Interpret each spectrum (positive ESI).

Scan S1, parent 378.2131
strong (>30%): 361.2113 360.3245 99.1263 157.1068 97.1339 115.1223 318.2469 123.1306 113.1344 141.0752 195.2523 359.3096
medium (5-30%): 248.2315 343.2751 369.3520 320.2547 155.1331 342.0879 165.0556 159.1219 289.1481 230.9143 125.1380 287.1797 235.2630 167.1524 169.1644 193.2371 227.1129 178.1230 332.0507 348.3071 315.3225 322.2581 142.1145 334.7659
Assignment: Ion formula probably C17H32NO8+. A better scan would help confirm this. Much of the strong signal is not assigned to this ion. Eluted at 17.8 min.

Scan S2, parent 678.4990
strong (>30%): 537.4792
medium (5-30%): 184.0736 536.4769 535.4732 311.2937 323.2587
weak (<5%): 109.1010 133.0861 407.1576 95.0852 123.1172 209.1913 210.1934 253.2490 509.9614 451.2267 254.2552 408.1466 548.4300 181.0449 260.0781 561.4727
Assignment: Ion formula probably C36H71NO8P+. What was isolated is the M+2 isotope of that ion. Eluted at 18.0 min.

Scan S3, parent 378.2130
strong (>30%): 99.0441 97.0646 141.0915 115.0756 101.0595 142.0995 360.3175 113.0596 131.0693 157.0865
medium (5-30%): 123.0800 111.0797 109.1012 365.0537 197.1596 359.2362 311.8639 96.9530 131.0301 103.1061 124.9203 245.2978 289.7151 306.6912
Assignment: Small ions: 157.0865 C8H13O3+, 141.0915 C8H13O2+, 115.0756 C6H11O2+, 113.0596 C6H9O2+, 109.1012 C8H13+, 101.0595 C5H9O2+, 99.0441 C5H7O2+, 97.0646 C6H9O+. Formula candidates: C17H32NO8+ (59% of fragment height). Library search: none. Eluted at 18.1 min.

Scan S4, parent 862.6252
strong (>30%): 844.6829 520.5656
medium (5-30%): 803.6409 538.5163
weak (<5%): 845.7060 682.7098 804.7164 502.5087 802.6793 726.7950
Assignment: Ion formula C46H88NO13+; adduct and structure open. A better scan would help confirm this. Much of the strong signal is not assigned to this ion. Eluted at 18.4 min.

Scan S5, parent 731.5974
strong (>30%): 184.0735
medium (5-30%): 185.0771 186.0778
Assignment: Ion formula probably C41H82N2O6P+. What was isolated is the M+2 isotope of that ion. Eluted at 18.6 min.

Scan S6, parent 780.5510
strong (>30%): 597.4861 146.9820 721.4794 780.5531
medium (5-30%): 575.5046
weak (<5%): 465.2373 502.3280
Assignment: Likely formula C42H80NO8P ([M+Na]+, ion C42H80NNaO8P+). Likely class: Glycerophospholipids. Eluted at 18.9 min.
Annotated peaks: 146.9820 = C2H5NaO4P+; 575.5046 = C37H67O4+; 721.4794 = C39H71NaO8P+ (C3H9N lost); 780.5531 = precursor

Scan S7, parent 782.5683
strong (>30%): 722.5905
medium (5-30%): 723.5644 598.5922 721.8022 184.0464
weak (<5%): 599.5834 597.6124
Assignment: Ion formula probably C44H81NO8P+. Eluted at 19.0 min.

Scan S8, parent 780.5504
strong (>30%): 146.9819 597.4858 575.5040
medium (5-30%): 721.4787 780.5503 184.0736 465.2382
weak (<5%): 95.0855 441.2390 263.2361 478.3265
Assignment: Likely formula C42H80NO8P ([M+Na]+, ion C42H80NNaO8P+). Likely class: Glycerophospholipids. Eluted at 19.1 min.
Annotated peaks: 146.9819 = C2H5NaO4P+; 465.2382 = C23H39NaO6P+; 575.5040 = C37H67O4+; 721.4787 = C39H71NaO8P+ (C3H9N lost); 780.5503 = precursor

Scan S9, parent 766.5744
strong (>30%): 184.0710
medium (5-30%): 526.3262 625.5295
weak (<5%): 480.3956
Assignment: Ion formula C44H81NO7P+; adduct and structure open. A better scan would help confirm this. Eluted at 19.7 min.

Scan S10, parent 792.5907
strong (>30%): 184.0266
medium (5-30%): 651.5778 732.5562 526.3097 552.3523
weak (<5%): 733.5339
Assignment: Ion formula probably C46H83NO7P+. A better scan would help confirm this. Eluted at 19.7 min.

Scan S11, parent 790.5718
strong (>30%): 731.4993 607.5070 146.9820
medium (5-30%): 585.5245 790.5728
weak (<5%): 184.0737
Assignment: Likely formula C44H82NO7P ([M+Na]+, ion C44H82NNaO7P+). Likely class: Glycerophospholipids. Eluted at 20.1 min.
Annotated peaks: 146.9820 = C2H5NaO4P+; 731.4993 = C41H73NaO7P+ (C3H9N lost); 790.5728 = precursor

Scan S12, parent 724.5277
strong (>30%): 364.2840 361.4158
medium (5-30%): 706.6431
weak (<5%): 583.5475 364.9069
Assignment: Ion formula probably C41H75NO7P+. A better scan would help confirm this. Eluted at 20.2 min.
Annotated peaks: 364.2840 = C22H38NO3+

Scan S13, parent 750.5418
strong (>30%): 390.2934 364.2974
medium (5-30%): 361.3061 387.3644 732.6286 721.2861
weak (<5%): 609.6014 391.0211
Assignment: Tentatively the lipid PE 38:4 (C43H78NO8P, [M+H-H2O]+). Eluted at 20.3 min.
Annotated peaks: 364.2974 = C19H43NO3P+

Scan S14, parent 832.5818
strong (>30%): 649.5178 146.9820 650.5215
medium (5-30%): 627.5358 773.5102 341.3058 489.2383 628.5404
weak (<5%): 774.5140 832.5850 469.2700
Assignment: Ion formula probably C46H84NNaO8P+. Likely class: Glycerophospholipids. Eluted at 20.6 min.
Annotated peaks: 146.9820 = C2H5NaO4P+; 341.3058 = C21H41O3+; 489.2383 = C25H39NaO6P+; 627.5358 = C41H71O4+; 773.5102 = C43H75NaO8P+ (C3H9N lost); 832.5850 = precursor

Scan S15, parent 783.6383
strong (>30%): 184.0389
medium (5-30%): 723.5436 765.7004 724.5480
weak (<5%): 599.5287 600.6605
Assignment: Likely formula C45H87N2O6P ([M+H]+, ion C45H88N2O6P+). A better scan would help confirm this. Eluted at 20.7 min.
Annotated peaks: 184.0389 = C11H6NO2+

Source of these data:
Species: Homo sapiens
Mass spectrometer: LTQ Velos ETD
Material: blood plasma
Method: LC-MS/MS lipidomics positive mode
Clinical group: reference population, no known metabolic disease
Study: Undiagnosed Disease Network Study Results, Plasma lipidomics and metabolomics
